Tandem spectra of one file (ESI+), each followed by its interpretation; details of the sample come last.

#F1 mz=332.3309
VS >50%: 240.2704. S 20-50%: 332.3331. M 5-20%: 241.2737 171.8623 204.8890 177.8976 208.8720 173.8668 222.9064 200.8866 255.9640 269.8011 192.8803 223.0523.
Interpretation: Composition C23H42N+; not identified further. Retention 8.3 min.

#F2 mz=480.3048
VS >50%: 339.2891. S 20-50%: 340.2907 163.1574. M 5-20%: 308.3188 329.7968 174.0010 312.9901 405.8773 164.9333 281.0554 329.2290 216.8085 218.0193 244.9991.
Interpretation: Composition C23H47NO7P+; not identified further. A better scan would help confirm this. Retention 8.3 min.

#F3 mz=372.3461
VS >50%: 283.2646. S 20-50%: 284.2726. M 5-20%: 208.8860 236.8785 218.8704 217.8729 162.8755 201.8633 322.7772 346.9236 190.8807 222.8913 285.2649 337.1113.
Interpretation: Best ion formula, uncertain: C22H46NO3+. Retention 8.3 min.
Fragment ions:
- 283.2646 C18H35O2+ (loss of C4H11NO)

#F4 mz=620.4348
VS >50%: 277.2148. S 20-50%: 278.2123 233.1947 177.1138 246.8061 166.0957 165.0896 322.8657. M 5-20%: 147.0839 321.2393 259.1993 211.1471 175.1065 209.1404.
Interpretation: Best ion formula, uncertain: C32H62NO10+. Much of the strong signal is not assigned to this ion. Retention 8.4 min.

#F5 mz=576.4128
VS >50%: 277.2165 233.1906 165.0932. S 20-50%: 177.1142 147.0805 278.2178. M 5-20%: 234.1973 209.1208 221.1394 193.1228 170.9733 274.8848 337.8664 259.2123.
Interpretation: Best ion formula, uncertain: C30H58NO9+. A better scan would help confirm this. Retention 8.4 min.
Fragment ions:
- 147.0805 C10H11O+
- 177.1142 C11H15NO+•
- 193.1228 C12H17O2+
- 209.1208 C15H15N+•
- 221.1394 C10H21O5+
- 233.1906 C16H25O+
- 234.1973 C16H26O+•
- 277.2165 C18H29O2+

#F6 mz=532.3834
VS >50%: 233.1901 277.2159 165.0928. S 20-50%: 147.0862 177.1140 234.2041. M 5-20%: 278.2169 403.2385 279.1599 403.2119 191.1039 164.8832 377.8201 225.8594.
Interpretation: Best ion formula, uncertain: C28H54NO8+. Retention 8.4 min.
Fragment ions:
- 233.1901 C16H25O+
- 277.2159 C18H29O2+
- 279.1599 C16H23O4+

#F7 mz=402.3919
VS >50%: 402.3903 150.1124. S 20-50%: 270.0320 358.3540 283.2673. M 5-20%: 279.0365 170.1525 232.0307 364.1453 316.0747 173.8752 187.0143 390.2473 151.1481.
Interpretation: Low-mass fragments fit 151.1481 C11H19+, 150.1124 C6H16NO3+. No confident formula. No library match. Retention 8.4 min.

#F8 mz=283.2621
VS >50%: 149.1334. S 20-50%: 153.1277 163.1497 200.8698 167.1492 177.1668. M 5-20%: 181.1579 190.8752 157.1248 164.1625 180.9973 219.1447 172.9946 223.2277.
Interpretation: Best ion formula, uncertain: C18H35O2+. Much of the strong signal is not assigned to this ion. Retention 9.0 min.

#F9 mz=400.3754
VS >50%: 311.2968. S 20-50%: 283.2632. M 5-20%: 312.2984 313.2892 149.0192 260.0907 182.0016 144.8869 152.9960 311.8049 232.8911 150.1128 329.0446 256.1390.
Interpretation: Best ion formula, uncertain: C24H50NO3+. A better scan would help confirm this. Retention 9.1 min.

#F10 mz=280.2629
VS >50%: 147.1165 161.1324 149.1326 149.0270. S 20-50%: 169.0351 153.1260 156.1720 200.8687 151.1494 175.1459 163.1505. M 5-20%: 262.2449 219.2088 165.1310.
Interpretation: Ion C18H34NO+, likely [M+H]+ of C18H33NO; structure open. Much of the strong signal is not assigned to this ion. Retention 9.4 min.

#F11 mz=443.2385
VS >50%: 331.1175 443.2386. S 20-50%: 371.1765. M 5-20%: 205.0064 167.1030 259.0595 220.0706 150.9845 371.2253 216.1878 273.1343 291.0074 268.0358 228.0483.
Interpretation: Best ion formula, uncertain: C24H36NaO6+. A better scan would help confirm this. Retention 9.5 min.

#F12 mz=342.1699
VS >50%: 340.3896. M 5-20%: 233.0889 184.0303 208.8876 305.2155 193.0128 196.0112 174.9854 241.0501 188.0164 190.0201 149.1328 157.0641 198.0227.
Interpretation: Best ion formula, uncertain: C20H24NO4+. Much of the strong signal is not assigned to this ion. Retention 9.8 min.

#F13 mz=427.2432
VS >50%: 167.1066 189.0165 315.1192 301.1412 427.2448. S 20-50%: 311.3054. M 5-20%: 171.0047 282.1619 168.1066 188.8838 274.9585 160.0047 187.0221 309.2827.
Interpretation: Best ion formula, uncertain: C24H36NaO5+. A better scan would help confirm this. Retention 9.9 min.
Fragment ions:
- 167.1066 C10H15O2+
- 189.0165 C8H6NaO4+
- 315.1192 C16H20NaO5+ (loss of C8H16)
- 427.2448 C24H36NaO5+ (precursor)

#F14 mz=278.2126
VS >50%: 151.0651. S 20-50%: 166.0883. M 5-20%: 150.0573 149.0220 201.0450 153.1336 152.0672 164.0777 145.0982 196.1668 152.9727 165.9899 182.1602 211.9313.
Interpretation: Composition C17H28NO2+; not identified further. Much of the strong signal is not assigned to this ion. Retention 10.0 min.

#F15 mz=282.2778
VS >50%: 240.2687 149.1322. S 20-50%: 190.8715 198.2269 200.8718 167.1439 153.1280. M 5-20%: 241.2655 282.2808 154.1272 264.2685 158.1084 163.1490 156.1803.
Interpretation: Best ion formula, uncertain: C18H36NO+. Much of the strong signal is not assigned to this ion. Retention 10.0 min.

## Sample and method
Run details: run type: medium control; medium: 10% cheese curd agar; extract: acetonitrile; method: Bruker compact qTOF, 90% methanol
Title: 20200311 Pseudomonas psychrophila sp JB418 MS2
